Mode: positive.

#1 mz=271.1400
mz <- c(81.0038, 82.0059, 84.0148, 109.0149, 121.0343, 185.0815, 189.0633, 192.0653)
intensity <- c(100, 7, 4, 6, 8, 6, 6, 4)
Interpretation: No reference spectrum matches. Candidate ion formulas, none certain: C11H19N4O4+, score 0.15. RT = 1.5 min

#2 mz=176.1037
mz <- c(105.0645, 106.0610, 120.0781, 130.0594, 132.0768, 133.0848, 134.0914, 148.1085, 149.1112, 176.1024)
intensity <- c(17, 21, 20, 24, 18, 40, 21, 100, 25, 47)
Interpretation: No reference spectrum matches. No confident formula. Precursor loses CO to 148.1085. RT = 1.5 min

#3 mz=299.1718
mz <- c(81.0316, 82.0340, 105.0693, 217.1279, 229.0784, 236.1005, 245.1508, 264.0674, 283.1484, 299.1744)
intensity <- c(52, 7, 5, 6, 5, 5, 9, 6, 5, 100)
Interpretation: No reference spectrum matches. Candidate ion formulas, none certain: C18H23N2O2+, score 0.57; C13H23N4O4+, score 0.25. Top candidate: [M+H]+ of C18H22N2O2. If C18H23N2O2+: assigned ions: 245.1508 C16H21O2+, 105.0693 C8H9+, 81.0316 C5H5O+. RT = 1.8 min

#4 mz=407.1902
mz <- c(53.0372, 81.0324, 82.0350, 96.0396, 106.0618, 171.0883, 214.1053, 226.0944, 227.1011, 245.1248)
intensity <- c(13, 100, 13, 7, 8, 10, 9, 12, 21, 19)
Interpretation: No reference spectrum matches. No confident formula. RT = 1.8 min

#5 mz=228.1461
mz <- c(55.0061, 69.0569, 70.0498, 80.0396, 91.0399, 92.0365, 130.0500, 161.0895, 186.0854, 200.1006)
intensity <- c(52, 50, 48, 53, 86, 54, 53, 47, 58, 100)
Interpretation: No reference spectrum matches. No confident formula. RT = 1.1 min

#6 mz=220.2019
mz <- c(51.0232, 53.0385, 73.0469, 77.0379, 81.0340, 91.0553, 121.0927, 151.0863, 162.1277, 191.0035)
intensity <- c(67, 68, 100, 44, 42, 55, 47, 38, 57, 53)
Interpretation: Ion formula probably C13H27NNa+. This ion alone may not settle the call. Some main peaks are unassigned, so the spectrum may be mixed. RT = 1.9 min

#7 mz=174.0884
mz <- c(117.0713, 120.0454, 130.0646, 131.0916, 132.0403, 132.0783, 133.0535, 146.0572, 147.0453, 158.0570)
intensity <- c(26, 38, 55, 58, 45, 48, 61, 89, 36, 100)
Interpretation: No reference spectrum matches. No confident formula. Precursor loses C2H4 to 146.0572, C2H2O to 132.0783. RT = 1.7 min

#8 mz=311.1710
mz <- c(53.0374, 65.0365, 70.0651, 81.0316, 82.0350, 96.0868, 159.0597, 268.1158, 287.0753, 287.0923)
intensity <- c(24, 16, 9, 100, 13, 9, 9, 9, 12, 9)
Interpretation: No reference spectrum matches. No confident formula. Small ions: 70.0651 C4H8N+. RT = 1.7 min

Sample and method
Organism or sample type: Antarctic bacteria
Mass spectrometer: Agilent QTOF
Treatment: sodium nitroprusside (SNP)
Data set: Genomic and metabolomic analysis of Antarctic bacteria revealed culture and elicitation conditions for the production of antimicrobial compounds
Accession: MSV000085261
